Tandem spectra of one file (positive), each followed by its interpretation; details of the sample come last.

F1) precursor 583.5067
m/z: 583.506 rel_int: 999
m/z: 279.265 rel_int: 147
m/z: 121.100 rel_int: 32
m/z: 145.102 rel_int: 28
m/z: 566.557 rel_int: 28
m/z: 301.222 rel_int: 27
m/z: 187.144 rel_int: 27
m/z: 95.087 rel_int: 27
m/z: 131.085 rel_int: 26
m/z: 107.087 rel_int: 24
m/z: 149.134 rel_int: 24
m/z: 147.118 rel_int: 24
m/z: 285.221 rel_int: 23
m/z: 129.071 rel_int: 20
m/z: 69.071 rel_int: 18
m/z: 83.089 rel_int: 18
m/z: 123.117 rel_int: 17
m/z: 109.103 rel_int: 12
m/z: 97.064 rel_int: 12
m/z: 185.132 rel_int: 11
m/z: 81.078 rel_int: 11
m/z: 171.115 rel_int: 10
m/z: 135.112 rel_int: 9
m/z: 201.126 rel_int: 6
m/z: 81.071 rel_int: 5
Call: Fragments with one fitting formula: 145.102 C11H13+, 135.112 C5H15N2O2+, 123.117 C9H15+, 69.071 C5H9+. Formula: undetermined. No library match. Retention time: 494 s.

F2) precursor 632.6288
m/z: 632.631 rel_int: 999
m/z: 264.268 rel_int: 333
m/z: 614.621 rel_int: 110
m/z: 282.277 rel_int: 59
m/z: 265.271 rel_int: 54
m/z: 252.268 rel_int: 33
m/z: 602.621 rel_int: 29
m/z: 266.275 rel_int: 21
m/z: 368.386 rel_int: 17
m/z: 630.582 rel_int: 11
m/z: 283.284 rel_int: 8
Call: Likely the lipid Cer 42:1;O2 (C42H83NO3, [M+H-H2O]+). (p = 0.82). Retention time: 505 s.
Peak formulas, by exact mass: 252.268 C17H34N+; 264.268 C18H34N+; 282.277 C18H36NO+; 368.386 C24H50NO+; 602.621 C41H80NO+ loss of CH2O; 614.621 C42H80NO+ loss of H2O; 632.631 C42H82NO2+ precursor

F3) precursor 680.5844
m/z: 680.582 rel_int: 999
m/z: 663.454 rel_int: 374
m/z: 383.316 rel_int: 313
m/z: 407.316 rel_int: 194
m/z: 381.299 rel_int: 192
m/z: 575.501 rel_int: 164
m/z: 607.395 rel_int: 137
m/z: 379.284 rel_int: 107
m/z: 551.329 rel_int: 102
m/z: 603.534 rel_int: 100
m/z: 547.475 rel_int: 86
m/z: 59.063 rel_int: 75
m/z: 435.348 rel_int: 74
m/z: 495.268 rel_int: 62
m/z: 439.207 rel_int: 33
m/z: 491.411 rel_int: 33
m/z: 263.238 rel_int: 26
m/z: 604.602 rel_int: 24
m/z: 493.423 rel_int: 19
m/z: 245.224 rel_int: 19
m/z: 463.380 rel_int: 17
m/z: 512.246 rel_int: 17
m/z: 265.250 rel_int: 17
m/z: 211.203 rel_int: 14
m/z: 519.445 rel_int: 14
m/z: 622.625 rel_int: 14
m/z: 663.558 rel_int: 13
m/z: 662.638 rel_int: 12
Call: Composition C41H78NO6+; not identified further. (p = 0.98). Retention time: 511 s.
Peak formulas, by exact mass: 245.224 C18H29+; 263.238 C18H31O+; 379.284 C23H39O4+; 381.299 C23H41O4+; 383.316 C23H43O4+; 407.316 C25H43O4+; 435.348 C27H47O4+; 463.380 C29H51O4+; 491.411 C31H55O4+; 493.423 C31H57O4+; 575.501 C37H67O4+; 603.534 C39H71O4+ loss of C2H7NO2; 680.582 C41H78NO6+ precursor

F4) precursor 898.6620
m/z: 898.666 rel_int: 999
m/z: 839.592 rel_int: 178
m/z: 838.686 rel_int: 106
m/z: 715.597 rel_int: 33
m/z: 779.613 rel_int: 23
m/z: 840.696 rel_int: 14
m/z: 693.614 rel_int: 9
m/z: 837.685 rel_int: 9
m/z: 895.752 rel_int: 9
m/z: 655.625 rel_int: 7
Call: C52H94NNaO7P+; most likely C52H94NO7P as [M+Na]+. No structure assigned. (p = 0.82). Retention time: 512 s.
Peak formulas, by exact mass: 839.592 C49H85NaO7P+ loss of C3H9N; 898.666 C52H94NNaO7P+ precursor

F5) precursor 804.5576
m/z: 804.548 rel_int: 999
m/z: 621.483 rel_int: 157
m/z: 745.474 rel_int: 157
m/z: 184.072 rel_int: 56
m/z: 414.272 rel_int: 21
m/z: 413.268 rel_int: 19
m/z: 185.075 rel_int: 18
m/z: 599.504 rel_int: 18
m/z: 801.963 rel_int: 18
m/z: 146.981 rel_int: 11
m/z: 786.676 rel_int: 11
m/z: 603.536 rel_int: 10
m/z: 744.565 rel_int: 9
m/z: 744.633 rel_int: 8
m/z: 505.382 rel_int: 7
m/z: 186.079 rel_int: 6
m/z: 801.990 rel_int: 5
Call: Ion formula probably C46H79NO8P+. Class: Glycerophospholipids. (p = 0.51). Retention time: 519 s.
Peak formulas, by exact mass: 184.072 C9H12O4+•; 599.504 C39H67O4+; 603.536 C39H71O4+; 804.548 C46H79NO8P+ precursor

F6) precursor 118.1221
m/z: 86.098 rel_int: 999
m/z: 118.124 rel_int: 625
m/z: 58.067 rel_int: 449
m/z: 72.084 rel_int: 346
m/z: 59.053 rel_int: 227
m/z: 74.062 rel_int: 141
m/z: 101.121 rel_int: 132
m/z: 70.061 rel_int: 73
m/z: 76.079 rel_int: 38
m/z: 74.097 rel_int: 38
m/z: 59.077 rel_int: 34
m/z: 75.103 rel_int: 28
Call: Ion formula probably C6H16NO+. This spectrum alone may not be enough to confirm it. Retention time: 522 s.

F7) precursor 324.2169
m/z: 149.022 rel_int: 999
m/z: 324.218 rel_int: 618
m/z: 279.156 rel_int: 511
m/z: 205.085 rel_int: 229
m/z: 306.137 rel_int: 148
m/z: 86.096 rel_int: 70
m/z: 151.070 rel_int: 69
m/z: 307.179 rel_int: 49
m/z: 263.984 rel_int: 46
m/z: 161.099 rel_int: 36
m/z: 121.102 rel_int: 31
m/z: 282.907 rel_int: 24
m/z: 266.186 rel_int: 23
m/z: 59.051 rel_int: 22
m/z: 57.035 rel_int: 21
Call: Ion formula probably C18H30NO4+. This spectrum alone may not be enough to confirm it. (p = 0.78). Retention time: 528 s.
Peak formulas, by exact mass: 149.022 C8H5O3+; 324.218 C18H30NO4+ precursor
Ranked candidates for C18H26O4 [M+NH4]+: Dipentyl phthalate, CCCCCOC(=O)c1ccccc1C(=O)OCCCCC 0.28; something else 0.72

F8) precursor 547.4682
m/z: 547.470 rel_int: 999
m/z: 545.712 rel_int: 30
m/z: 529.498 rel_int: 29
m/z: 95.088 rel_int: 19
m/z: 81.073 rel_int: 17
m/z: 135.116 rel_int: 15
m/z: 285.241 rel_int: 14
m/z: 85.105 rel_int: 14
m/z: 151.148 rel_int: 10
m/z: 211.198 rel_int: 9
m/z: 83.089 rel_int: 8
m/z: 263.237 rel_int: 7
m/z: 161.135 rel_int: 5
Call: Fragments with one fitting formula: 151.148 C11H19+, 135.116 C10H15+. Formula: undetermined. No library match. Retention time: 546 s.

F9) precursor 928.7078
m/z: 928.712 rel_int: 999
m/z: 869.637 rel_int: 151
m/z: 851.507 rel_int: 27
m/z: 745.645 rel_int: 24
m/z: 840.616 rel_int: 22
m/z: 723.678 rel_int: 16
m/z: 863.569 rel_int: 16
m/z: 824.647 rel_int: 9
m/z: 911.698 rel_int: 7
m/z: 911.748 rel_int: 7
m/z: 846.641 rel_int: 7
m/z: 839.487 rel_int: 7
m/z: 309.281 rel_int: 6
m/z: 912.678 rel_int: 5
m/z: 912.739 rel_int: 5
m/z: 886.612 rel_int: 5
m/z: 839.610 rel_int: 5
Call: Ion formula probably C54H100NNaO7P+. This scan alone may not settle the call. (p = 0.63). Retention time: 550 s.
Peak formulas, by exact mass: 869.637 C51H91NaO7P+ loss of C3H9N; 928.712 C54H100NNaO7P+ precursor

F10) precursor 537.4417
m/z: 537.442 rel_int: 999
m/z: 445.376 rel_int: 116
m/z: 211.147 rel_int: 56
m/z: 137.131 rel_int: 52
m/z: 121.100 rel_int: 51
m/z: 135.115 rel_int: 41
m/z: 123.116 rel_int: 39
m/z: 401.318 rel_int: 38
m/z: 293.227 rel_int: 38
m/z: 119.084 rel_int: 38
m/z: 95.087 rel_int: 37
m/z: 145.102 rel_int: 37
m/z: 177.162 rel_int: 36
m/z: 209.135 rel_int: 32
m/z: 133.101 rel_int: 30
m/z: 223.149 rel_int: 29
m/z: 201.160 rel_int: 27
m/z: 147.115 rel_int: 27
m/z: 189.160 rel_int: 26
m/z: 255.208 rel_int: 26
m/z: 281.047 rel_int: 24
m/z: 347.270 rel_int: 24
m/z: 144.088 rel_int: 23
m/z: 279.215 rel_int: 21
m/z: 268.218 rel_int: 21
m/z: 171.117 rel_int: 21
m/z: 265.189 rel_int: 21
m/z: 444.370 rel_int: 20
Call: Fragments with one fitting formula: 171.117 C13H15+, 145.102 C11H13+, 133.101 C10H13+, 123.116 C9H15+. Formula: undetermined. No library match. Retention time: 589 s.

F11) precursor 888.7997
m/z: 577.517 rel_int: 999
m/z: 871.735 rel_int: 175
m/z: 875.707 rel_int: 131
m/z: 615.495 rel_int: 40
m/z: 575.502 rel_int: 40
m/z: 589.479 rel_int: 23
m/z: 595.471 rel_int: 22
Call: C56H106NO6+; most likely C56H102O6 as [M+NH4]+. No structure assigned. (p = 0.90). Retention time: 598 s.
Peak formulas, by exact mass: 575.502 C37H67O4+; 577.517 C37H69O4+

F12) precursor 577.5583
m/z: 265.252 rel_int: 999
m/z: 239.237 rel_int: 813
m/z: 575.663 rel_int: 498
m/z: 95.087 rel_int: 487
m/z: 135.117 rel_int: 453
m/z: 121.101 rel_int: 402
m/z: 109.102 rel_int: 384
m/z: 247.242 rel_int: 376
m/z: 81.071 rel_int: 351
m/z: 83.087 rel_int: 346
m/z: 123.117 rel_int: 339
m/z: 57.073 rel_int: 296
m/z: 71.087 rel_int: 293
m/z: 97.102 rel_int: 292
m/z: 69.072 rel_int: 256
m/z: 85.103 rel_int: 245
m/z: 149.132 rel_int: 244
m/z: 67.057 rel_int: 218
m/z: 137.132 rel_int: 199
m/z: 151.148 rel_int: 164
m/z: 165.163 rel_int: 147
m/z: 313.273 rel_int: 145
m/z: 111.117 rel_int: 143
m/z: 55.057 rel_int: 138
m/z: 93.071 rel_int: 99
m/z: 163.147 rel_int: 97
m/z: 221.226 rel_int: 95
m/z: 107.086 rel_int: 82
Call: Fragments with one fitting formula: 165.163 C12H21+, 151.148 C11H19+, 149.132 C11H17+, 137.132 C10H17+, 135.117 C10H15+, 123.117 C9H15+, 121.101 C9H13+, 111.117 C8H15+, 109.102 C8H13+, 107.086 C8H11+, 97.102 C7H13+, 95.087 C7H11+, 93.071 C7H9+. Formula: undetermined. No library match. Retention time: 635 s.

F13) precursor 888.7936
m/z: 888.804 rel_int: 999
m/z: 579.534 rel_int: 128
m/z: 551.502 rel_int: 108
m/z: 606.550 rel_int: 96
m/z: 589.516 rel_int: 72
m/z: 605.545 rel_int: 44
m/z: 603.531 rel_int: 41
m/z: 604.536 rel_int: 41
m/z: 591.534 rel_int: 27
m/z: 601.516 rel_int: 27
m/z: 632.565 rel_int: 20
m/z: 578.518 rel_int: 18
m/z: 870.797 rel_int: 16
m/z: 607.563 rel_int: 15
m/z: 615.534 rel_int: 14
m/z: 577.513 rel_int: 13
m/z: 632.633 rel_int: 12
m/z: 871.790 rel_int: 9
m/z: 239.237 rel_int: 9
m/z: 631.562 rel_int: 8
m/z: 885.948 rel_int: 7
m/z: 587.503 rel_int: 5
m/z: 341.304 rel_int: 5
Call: C56H106NO6+; most likely C56H102O6 as [M+NH4]+. No structure assigned. Class: Glycerolipids. (p = 0.94). Retention time: 646 s.
Peak formulas, by exact mass: 239.237 C16H31O+; 551.502 C35H67O4+; 579.534 C37H71O4+; 587.503 C38H67O4+; 589.516 C38H69O4+; 591.534 C38H71O4+; 601.516 C39H69O4+; 603.531 C39H71O4+; 605.545 C39H73O4+; 607.563 C39H75O4+; 615.534 C40H71O4+; 631.562 C41H75O4+; 632.565 C40H74NO4+; 632.633 C42H82NO2+; 888.804 C56H106NO6+ precursor

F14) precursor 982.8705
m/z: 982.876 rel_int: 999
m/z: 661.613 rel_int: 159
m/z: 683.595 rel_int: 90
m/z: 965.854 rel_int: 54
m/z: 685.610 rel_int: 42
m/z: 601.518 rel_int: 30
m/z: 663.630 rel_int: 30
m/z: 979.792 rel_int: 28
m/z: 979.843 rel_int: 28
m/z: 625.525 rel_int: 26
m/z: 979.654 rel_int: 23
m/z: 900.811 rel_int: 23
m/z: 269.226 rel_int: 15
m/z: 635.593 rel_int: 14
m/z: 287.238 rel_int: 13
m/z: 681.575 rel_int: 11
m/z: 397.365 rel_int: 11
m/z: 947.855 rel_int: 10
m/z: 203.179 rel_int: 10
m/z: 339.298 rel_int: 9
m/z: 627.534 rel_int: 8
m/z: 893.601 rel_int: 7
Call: Formula: undetermined. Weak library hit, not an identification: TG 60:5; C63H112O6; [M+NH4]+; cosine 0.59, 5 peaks. Retention time: 665 s.

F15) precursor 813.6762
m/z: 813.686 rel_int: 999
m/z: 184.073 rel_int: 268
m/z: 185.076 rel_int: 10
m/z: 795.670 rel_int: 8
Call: Tentatively the lipid SM 42:3;O2 (C47H91N2O6P, [M+H]+). What was isolated is the M+2 isotope of that ion. (p = 0.54). Retention time: 738 s.

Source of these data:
Organism: Homo sapiens
Preparation in this study: Serum lipid extraction.
Method: LC-QTOF positive mode
Material: serum
Clinical group: benign multiple sclerosis
Data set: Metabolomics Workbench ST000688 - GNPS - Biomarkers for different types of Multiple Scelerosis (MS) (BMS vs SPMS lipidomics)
